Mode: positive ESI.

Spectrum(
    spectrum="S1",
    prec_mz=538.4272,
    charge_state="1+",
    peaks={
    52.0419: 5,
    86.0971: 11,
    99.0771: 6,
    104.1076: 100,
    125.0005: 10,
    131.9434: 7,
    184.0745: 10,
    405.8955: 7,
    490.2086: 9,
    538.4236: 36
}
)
Main product ions: 184.0745 C5H15NO4P+, 125.0005 C2H6O4P+, 104.1076 C5H14NO+, 86.0971 C5H12N+. Ion C28H61NO6P+, likely [M+H]+ of C28H60NO6P; structure open. (p = 0.85). RT = 3.9 min

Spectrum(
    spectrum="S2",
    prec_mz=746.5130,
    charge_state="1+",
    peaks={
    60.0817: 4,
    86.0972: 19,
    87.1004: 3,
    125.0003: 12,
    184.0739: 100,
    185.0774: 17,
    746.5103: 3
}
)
Best ion formula, uncertain: C41H74NNaO7P+. This ion alone may not settle the call. (p = 0.79). RT = 8.9 min

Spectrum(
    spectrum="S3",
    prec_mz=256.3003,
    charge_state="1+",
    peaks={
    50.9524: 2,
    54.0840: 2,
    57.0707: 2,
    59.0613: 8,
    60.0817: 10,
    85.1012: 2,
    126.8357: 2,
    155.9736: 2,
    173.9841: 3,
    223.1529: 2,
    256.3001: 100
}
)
Best ion formula, uncertain: C17H38N+. A better scan would help confirm this. RT = 3.4 min

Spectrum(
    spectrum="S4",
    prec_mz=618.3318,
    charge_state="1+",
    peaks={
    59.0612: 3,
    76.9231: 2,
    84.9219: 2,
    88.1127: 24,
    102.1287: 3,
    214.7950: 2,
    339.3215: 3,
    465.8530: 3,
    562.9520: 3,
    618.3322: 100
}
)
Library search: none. No confident formula. Small ions: 102.1287 C6H16N+, 88.1127 C5H14N+, 59.0612 C2H7N2+. RT = 2.5 min

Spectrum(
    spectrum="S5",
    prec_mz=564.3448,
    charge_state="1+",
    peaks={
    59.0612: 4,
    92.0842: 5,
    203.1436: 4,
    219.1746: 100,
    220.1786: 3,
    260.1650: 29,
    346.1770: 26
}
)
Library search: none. Ranked ion formulas (unconfirmed): C33H46N3O5+, score 0.23. RT = 4.7 min

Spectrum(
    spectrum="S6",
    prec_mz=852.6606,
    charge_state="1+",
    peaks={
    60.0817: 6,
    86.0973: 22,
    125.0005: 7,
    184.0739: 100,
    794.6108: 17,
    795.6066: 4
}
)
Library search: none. No confident formula. Small ions: 86.0973 C5H12N+, 60.0817 C3H10N+. RT = 10.1 min

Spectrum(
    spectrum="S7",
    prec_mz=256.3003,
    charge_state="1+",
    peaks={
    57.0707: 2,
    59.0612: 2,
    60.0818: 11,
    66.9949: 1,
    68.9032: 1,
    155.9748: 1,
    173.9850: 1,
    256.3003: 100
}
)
Assigned ions: 60.0818 C3H10N+, 57.0707 C4H9+. [M]+ of C17H38N; a weak lead is Trimethyltetradecylammonium, CCCCCCCCCCCCCC[N+](C)(C)C or something close to it. Class: Organonitrogen compounds. (p = 0.70). RT = 10.6 min.
Ranked candidates for C17H38N [M]+: Trimethyltetradecylammonium, CCCCCCCCCCCCCC[N+](C)(C)C 0.39; none of these 0.61

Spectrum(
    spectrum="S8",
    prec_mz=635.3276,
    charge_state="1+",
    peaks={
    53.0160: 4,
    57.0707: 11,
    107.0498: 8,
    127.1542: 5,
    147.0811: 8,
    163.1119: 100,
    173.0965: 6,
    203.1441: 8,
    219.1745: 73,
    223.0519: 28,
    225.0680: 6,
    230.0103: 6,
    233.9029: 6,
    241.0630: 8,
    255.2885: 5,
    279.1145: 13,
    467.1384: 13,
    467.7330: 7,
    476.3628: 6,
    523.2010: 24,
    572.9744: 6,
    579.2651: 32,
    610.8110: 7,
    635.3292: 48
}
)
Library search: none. No confident formula. Small ions: 107.0498 C7H7O+, 57.0707 C4H9+. RT = 3.1 min

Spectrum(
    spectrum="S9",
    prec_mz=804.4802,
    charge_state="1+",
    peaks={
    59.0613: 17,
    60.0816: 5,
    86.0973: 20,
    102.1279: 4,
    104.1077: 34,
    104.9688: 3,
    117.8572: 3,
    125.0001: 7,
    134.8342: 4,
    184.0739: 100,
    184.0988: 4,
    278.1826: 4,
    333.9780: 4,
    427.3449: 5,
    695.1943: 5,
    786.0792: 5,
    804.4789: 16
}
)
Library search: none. No confident formula. Small ions: 104.1077 C5H14NO+, 86.0973 C5H12N+, 59.0613 C2H7N2+. Commonly read as 104.1077 (choline), though other structures fit. RT = 2.9 min

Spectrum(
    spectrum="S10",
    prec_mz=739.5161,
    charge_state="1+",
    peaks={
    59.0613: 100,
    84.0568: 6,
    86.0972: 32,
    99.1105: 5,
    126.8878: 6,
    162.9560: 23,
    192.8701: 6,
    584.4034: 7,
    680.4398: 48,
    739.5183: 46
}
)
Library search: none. No confident formula. Small ions: 86.0972 C5H12N+, 59.0613 C2H7N2+. Commonly read as 86.0972 (leucine or isoleucine immonium), though other structures fit. RT = 6.1 min

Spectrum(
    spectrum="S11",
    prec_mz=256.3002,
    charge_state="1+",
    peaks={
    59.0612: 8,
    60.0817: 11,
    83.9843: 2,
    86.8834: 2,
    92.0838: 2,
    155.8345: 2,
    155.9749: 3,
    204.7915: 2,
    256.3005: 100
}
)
The ion is C17H38N+. RT = 8.3 min

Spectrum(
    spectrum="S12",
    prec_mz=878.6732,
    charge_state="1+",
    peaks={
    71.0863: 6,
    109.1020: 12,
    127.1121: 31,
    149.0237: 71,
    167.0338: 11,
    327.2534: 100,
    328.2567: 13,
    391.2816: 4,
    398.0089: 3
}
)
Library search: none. No confident formula. Small ions: 109.1020 C8H13+, 71.0863 C5H11+. RT = 5.0 min

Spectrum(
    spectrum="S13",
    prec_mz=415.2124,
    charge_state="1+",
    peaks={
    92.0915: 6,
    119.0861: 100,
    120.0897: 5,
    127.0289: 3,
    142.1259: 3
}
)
Best ion formula, uncertain: C24H31O6+. A better scan would help confirm this. (p = 0.80). RT = 4.6 min.
Ranked candidates for C24H32O7 [M+H-H2O]+: Schizandrin, COc1cc2c(c(OC)c1OC)-c1c(cc(OC)c(OC)c1OC)CC(C)(O)C(C)C2 0.24; none of these 0.76

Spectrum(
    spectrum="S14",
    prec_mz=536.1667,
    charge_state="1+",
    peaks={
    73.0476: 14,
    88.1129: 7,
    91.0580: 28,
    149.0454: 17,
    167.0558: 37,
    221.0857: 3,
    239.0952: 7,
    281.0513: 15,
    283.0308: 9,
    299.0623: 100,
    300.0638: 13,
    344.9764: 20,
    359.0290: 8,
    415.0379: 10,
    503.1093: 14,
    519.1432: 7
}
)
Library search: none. No confident formula. Small ions: 149.0454 C5H9O5+, 88.1129 C5H14N+. RT = 7.5 min

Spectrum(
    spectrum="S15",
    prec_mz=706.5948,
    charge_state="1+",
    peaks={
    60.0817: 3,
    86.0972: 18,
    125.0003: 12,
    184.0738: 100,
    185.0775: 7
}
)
Best ion formula, uncertain: C39H82N2O6P+. What was isolated is the M+1 isotope of that ion. (p = 0.84). RT = 8.0 min

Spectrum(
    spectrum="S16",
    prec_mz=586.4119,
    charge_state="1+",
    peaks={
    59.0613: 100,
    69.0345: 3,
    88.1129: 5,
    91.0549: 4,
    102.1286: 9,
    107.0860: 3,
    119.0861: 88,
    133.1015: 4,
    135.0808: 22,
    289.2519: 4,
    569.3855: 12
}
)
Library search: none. No confident formula. Small ions: 119.0861 C9H11+, 102.1286 C6H16N+, 59.0613 C2H7N2+. RT = 2.9 min

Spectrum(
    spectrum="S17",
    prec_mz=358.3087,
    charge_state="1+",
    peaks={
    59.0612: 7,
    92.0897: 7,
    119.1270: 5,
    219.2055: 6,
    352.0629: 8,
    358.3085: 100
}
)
The ion is C22H41NNaO+. This ion alone may not settle the call. RT = 3.8 min

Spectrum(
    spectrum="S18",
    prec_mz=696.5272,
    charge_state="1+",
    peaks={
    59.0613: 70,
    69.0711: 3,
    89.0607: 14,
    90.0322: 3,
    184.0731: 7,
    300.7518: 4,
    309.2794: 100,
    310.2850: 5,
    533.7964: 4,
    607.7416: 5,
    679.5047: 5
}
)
[M+NH4]+ of C36H70O11; a weak lead is CCCCCCCCC=CCCCCCCCC(=O)OCCOCCOCCOCCOCCOCCOCCOCCOCCO or something close to it. Class: Fatty Acyls. (p = 0.56). RT = 2.7 min.
Ranked candidates for C36H70O11 [M+NH4]+: CCCCCCCCC=CCCCCCCCC(=O)OCCOCCOCCOCCOCCOCCOCCOCCOCCO 0.56; none of these 0.44

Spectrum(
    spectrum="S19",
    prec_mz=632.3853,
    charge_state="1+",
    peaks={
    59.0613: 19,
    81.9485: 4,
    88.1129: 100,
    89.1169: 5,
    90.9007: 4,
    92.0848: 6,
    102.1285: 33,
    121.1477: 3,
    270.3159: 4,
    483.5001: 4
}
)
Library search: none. No confident formula. Small ions: 102.1285 C6H16N+, 88.1129 C5H14N+, 59.0613 C2H7N2+. RT = 2.5 min

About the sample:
Organism or sample type: Homo sapiens
Study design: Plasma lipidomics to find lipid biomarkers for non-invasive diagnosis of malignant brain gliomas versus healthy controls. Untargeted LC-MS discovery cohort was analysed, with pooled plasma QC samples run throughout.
Extract: chloroform/methanol (2:1)
Material: plasma
Method: positive mode (ESI+)
Study: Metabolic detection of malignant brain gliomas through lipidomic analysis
